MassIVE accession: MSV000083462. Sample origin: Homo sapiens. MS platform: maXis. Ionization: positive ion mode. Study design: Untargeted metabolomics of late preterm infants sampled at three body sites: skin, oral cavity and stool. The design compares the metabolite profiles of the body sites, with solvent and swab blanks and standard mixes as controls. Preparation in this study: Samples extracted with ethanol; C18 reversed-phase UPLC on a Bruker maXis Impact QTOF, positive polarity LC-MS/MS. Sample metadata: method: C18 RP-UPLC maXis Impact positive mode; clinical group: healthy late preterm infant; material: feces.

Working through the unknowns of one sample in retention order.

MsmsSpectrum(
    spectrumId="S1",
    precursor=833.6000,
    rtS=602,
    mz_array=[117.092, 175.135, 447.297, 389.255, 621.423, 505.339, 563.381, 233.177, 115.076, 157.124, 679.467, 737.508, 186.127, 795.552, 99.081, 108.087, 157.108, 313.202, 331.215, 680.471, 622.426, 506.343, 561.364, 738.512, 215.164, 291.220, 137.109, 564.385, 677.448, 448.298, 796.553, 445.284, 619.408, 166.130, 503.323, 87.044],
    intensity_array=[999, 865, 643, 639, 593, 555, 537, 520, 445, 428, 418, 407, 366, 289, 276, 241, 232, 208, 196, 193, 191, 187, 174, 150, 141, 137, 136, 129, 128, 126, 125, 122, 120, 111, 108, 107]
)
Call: Low-mass fragments fit 137.109 C8H13N2+, 87.044 C4H7O2+.

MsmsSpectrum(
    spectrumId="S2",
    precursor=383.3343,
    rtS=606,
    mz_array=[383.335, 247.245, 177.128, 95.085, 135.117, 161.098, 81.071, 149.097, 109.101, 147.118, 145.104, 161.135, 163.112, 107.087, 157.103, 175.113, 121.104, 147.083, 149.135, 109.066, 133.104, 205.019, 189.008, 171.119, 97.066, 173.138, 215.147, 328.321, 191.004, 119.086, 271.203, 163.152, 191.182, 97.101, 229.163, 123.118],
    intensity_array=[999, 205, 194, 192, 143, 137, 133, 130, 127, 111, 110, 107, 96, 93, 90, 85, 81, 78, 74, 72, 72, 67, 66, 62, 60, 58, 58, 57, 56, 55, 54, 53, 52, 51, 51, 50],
    assignment=["C27H43O+ (precursor)", "C18H31+", "C12H17O+", "C7H11+", "C10H15+", "C11H13O+", "C6H9+", "C10H13O+", "C8H13+", "C11H15+", "", "", "C11H15O+", "C8H11+", "C12H13+", "C12H15O+", "", "C10H11O+", "", "C7H9O+", "", "", "", "C13H15+", "C6H9O+", "", "", "", "", "C9H11+", "", "", "C14H23+", "C7H13+", "", "C9H15+"]
)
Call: Tentatively CC(C)CCCC(C)C1CCC2C3=CC=C4CC(=O)CCC4(C)C3CCC21C (C27H42O, [M+H]+).
Possible structures for C27H42O [M+H]+ (probability): CC(C)CCCC(C)C1CCC2C3=CC=C4CC(=O)CCC4(C)C3CCC21C: 0.68; something else: 0.32

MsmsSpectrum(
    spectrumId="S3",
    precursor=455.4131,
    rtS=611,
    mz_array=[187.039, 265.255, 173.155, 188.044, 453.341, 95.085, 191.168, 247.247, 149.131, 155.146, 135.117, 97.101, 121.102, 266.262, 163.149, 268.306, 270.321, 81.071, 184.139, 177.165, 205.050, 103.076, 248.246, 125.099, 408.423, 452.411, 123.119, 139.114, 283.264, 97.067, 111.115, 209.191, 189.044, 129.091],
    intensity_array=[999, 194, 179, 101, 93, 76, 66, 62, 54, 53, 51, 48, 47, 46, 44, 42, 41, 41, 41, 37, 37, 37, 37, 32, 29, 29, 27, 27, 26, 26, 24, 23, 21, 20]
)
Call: Likely formula C28H54O4 ([M+H]+, ion C28H55O4+).

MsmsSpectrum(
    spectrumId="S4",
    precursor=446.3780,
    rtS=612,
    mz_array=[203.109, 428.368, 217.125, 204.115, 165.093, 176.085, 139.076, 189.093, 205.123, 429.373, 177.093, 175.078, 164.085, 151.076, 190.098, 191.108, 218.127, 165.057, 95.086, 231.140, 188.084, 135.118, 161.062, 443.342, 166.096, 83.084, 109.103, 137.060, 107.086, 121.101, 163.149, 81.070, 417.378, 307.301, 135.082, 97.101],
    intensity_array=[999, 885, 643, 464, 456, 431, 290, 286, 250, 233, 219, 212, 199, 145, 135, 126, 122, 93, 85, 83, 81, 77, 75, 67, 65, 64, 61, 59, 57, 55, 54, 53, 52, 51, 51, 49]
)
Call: Losses from the precursor: H2O to 428.368. Formula candidates: C27H48N3O2+ (score 0.89, explains 97%). The first would be C27H47N3O2 as [M+H]+. Under C27H48N3O2+: assigned ions: 428.368 C27H46N3O+, 307.301 C21H39O+, 231.140 C15H19O2+, 217.125 C14H17O2+, 205.123 C13H17O2+, 204.115 C11H14N3O+, 203.109 C13H15O2+, 191.108 C12H15O2+, 189.093 C12H13O2+, 188.084 C10H10N3O+, 177.093 C11H13O2+, 175.078 C11H11O2+, 165.093 C10H13O2+, 163.149 C12H19+, 161.062 C10H9O2+, 151.076 C9H11O2+, 139.076 C8H11O2+, 137.060 C8H9O2+, 135.118 C10H15+, 135.082 C9H11O+, 121.101 C9H13+, 109.103 C8H13+, 107.086 C8H11+, 97.101 C7H13+, 95.086 C7H11+, 81.070 C6H9+.

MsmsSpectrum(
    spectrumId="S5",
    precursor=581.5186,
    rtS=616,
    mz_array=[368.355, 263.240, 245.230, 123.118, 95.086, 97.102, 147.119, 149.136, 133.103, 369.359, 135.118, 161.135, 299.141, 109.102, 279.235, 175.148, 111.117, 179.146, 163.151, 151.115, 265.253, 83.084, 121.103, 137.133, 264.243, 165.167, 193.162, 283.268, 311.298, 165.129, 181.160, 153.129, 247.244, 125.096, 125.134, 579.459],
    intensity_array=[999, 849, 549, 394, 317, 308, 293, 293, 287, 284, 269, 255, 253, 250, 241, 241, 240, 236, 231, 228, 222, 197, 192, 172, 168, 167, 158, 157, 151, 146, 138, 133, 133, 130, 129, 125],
    assignment=["", "C18H31O+", "C18H29+", "C9H15+", "C7H11+", "C7H13+", "C11H15+", "", "C10H13+", "", "C10H15+", "C12H17+", "", "C8H13+", "C18H31O2+", "C13H19+", "C8H15+", "", "C12H19+", "", "C18H33O+", "", "C9H13+", "C10H17+", "", "", "", "", "C20H39O2+", "C11H17O+", "C12H21O+", "C10H17O+", "C18H31+", "C8H13O+", "C9H17+", ""]
)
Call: Tentative composition C36H69O5+.
Possible structures for C36H68O5 [M+H]+ (probability): 12-(12-hydroxyoctadecanoyloxy)octadec-9-enoic acid, CCCCCCC(O)CCCCCCCCCCC(=O)OC(CC=CCCCCCCCC(=O)O)CCCCCC: 0.16; [(Z,12R)-12-hydroxyoctadec-9-enoyl] 12-hydroxyoctadecanoate, CCCCCCC(O)CC=CCCCCCCCC(=O)OC(=O)CCCCCCCCCCC(O)CCCCCC: 0.07; something else: 0.77

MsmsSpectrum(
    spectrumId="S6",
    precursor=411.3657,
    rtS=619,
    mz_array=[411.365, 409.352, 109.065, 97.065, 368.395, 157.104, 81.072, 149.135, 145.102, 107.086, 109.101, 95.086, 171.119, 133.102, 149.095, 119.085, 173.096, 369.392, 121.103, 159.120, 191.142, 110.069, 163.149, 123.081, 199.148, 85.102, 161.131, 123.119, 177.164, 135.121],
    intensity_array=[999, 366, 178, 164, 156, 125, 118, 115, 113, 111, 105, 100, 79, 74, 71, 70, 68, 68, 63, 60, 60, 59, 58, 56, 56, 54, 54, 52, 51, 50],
    assignment=["C29H47O+ (precursor)", "", "C7H9O+", "C6H9O+", "", "", "C6H9+", "C11H17+", "C11H13+", "C8H11+", "C8H13+", "C7H11+", "C13H15+", "C10H13+", "C10H13O+", "C9H11+", "C12H13O+", "", "C9H13+", "", "C13H19O+", "", "C12H19+", "C8H11O+", "C15H19+", "C6H13+", "", "C9H15+", "C13H21+", ""]
)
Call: Tentative composition C29H47O+.
Possible structures for C29H46O [M+H]+ (probability): C=C(CCC(C)C1CCC2C3CCC4=CC(=O)CCC4(C)C3CCC12C)C(C)(C)C: 0.05; CC=C(CCC(C)C1CCC2C3CCC4=CC(=O)CCC4(C)C3CCC12C)C(C)C: 0.04; Stigmasta-7,22E,25-trien-3beta-ol, C=C(C)C(C=CC(C)C1CCC2C3=CCC4CC(O)CCC4(C)C3CCC21C)CC: 0.03; something else: 0.88

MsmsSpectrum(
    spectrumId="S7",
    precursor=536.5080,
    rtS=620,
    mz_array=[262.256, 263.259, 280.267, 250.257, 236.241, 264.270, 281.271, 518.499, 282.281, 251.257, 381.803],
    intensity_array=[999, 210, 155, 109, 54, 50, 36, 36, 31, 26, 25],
    assignment=["C18H32N+", "", "C18H34NO+", "C17H32N+", "C16H30N+", "C18H34N+", "", "", "", "", ""]
)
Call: A weak lead: Cer 34:2;O2, C34H65NO3, [M+H]+.

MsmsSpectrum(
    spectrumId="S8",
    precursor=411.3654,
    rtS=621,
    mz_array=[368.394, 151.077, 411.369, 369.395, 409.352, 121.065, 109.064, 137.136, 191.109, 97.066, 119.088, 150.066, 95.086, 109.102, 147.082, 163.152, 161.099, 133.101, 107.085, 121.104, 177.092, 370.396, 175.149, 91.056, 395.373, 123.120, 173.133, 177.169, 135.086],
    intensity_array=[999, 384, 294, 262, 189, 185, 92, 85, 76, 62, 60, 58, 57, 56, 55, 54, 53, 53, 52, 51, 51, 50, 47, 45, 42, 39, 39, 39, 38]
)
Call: Tentative composition C29H47O+. A better scan would help confirm this. Much of the strong signal is not assigned to this ion.

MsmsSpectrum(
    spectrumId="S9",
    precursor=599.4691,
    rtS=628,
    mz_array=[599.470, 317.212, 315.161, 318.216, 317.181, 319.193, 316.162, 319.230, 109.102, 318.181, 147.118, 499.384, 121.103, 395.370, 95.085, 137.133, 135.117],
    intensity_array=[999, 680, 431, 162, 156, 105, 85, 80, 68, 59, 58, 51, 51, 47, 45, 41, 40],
    assignment=["C36H64NaO5+ (precursor)", "", "", "", "", "", "", "", "C8H13+", "", "C11H15+", "", "C9H13+", "", "", "C10H17+", "C10H15+"]
)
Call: Tentative composition C36H64NaO5+. A better scan would help confirm this.

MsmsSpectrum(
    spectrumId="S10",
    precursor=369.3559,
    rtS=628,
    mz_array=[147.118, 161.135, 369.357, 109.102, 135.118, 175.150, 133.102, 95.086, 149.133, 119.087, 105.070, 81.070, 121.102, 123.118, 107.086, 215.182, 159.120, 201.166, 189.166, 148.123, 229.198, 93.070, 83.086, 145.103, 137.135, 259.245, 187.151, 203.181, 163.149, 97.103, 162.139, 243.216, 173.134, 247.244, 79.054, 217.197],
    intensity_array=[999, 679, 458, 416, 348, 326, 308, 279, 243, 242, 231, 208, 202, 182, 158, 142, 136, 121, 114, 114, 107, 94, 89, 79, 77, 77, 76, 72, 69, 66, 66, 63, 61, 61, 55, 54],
    assignment=["C11H15+", "C12H17+", "C27H45+ (precursor)", "C8H13+", "C10H15+", "C13H19+", "C10H13+", "C7H11+", "C11H17+", "C9H11+", "C8H9+", "C6H9+", "C9H13+", "C9H15+", "C8H11+", "C16H23+", "", "C15H21+", "C14H21+", "", "C17H25+", "C7H9+", "C6H11+", "C11H13+", "C10H17+", "C19H31+", "C14H19+", "C15H23+", "C12H19+", "C7H13+", "", "", "C13H17+", "C18H31+", "C6H7+", "C16H25+"]
)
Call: [M+H-2H2O]+ of C27H48O2; a weak lead is 5beta-cholestane-3alpha,7alpha-diol, CC(C)CCCC(C)C1CCC2C3C(O)CC4CC(O)CCC4(C)C3CCC12C or something close to it.
Possible structures for C27H48O2 [M+H-2H2O]+ (probability): 5-beta-cholestan-3-beta,6-beta-diol, CC(C)CCCC(C)C1CCC2C3CC(O)C4CC(O)CCC4(C)C3CCC12C: 0.13; CC(C)CCCC(C)C1CCC2C3CCC4CC(O)CC(O)C4(C)C3CCC12C: 0.06; 5beta-cholestane-3alpha,7alpha-diol, CC(C)CCCC(C)C1CCC2C3C(O)CC4CC(O)CCC4(C)C3CCC12C: 0.05; 5alpha-Hydroxycholesterol, CC(C)CCCC(C)C1CCC2C3CCC4(O)CC(O)CCC4(C)C3CCC12C: 0.05; something else: 0.71

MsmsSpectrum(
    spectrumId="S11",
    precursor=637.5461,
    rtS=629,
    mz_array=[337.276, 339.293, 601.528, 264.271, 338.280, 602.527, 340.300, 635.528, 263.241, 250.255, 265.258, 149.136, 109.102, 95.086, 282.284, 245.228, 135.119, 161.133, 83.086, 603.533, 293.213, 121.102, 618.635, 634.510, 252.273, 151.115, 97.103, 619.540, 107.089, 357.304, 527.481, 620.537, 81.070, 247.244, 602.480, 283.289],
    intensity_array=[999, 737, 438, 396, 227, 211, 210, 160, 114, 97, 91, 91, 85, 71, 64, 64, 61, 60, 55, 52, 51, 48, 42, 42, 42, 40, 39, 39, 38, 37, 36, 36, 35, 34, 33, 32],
    assignment=["C21H37O3+", "C21H39O3+", "C39H69O4+ loss of 2 H2O", "", "", "", "", "", "C18H31O+", "", "", "", "C8H13+", "C7H11+", "", "C18H29+", "C10H15+", "C12H17+", "C6H11+", "", "C18H29O3+", "C9H13+", "", "", "", "", "", "", "", "", "", "", "", "", "", ""]
)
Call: Tentative composition C39H73O6+.

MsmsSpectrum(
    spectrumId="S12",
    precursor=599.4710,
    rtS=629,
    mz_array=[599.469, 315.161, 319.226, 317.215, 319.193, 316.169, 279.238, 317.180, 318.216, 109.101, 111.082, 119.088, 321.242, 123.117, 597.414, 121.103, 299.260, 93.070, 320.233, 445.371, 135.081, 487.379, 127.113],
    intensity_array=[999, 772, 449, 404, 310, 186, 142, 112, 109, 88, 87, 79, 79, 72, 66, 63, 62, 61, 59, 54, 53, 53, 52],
    assignment=["C36H64NaO5+ (precursor)", "", "", "C20H29O3+", "", "", "", "", "", "", "C7H11O+", "C9H11+", "", "", "", "C9H13+", "C18H35O3+", "C7H9+", "", "", "C9H11O+", "", "C8H15O+"]
)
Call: Tentative composition C36H64NaO5+. A better scan would help confirm this.

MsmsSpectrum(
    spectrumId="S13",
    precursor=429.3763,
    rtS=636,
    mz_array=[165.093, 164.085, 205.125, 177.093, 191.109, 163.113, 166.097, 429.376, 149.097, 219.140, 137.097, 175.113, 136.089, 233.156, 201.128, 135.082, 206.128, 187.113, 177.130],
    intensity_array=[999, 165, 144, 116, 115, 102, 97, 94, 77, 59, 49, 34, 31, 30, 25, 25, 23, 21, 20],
    assignment=["C10H13O2+", "", "C13H17O2+", "C11H13O2+", "C12H15O2+", "C11H15O+", "", "C29H49O2+ (precursor)", "C10H13O+", "C14H19O2+", "C9H13O+", "", "", "", "", "", "", "", ""]
)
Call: Likely formula C29H48O2 ([M+H]+, ion C29H49O2+).
Possible structures for C29H48O2 [M+H]+ (probability): C=C(C)CCCC(C)CCCC(C)CCCC1(C)CCc2c(C)c(O)c(C)c(C)c2O1: 0.30; C=C(C)C(CCC(C)CCCC(C)C)CCC1(C)CCc2c(C)c(O)c(C)c(C)c2O1: 0.03; something else: 0.67

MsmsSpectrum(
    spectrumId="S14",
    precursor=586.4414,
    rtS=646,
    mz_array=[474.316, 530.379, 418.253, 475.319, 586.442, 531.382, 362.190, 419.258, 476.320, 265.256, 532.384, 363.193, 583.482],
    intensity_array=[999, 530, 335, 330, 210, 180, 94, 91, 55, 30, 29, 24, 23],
    assignment=["C28H45NO3P+", "C32H53NO3P+ loss of C4H8", "C24H37NO3P+", "", "C36H61NO3P+ (precursor)", "", "C20H29NO3P+", "", "", "", "", "", ""]
)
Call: Likely formula C36H60NO3P ([M+H]+, ion C36H61NO3P+). Class: Benzene and substituted derivatives.
Possible structures for C36H60NO3P [M+H]+ (probability): CCCCN(CCCC)P(=O)(Oc1ccc(C(C)(C)C)cc1C(C)(C)C)Oc1ccc(C(C)(C)C)cc1C(C)(C)C (in silico): 0.11; CC(C)(C)c1cc(C(C)(C)C)c(OP(N)(=O)Oc2c(C(C)(C)C)cc(C(C)(C)C)cc2C(C)(C)C)c(C(C)(C)C)c1 (in silico): 0.03; something else: 0.86

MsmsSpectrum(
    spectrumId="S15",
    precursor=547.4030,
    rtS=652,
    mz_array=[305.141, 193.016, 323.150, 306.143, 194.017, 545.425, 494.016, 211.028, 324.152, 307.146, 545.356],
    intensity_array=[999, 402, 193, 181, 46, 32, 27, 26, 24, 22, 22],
    assignment=["C17H21O5+", "C9H5O5+", "C17H23O6+", "", "", "", "", "", "", "", ""]
)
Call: Likely formula C33H54O6 ([M+H]+, ion C33H55O6+).
Possible structures for C33H54O6 [M+H]+ (probability): Tris(2-ethylhexyl)trimellitate, CCCCC(CC)COC(=O)c1ccc(C(=O)OCC(CC)CCCC)c(C(=O)OCC(CC)CCCC)c1: 0.27; trioctyl benzene-1,2,4-tricarboxylate, CCCCCCCCOC(=O)c1ccc(C(=O)OCCCCCCCC)c(C(=O)OCCCCCCCC)c1: 0.19; tris(6-methylheptyl) benzene-1,2,4-tricarboxylate, CC(C)CCCCCOC(=O)c1ccc(C(=O)OCCCCCC(C)C)c(C(=O)OCCCCCC(C)C)c1: 0.05; trioctan-2-yl benzene-1,2,4-tricarboxylate, CCCCCCC(C)OC(=O)c1ccc(C(=O)OC(C)CCCCCC)c(C(=O)OC(C)CCCCCC)c1: 0.04; something else: 0.45

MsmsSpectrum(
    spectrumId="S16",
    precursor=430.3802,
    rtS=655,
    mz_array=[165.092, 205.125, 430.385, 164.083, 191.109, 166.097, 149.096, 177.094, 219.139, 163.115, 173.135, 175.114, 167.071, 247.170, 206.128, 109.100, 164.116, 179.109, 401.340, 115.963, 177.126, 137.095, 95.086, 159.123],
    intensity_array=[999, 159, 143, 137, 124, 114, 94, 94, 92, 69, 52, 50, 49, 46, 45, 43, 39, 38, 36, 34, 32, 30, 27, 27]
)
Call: Formula candidates: C27H48N3O+ (score 0.14, explains 61%).
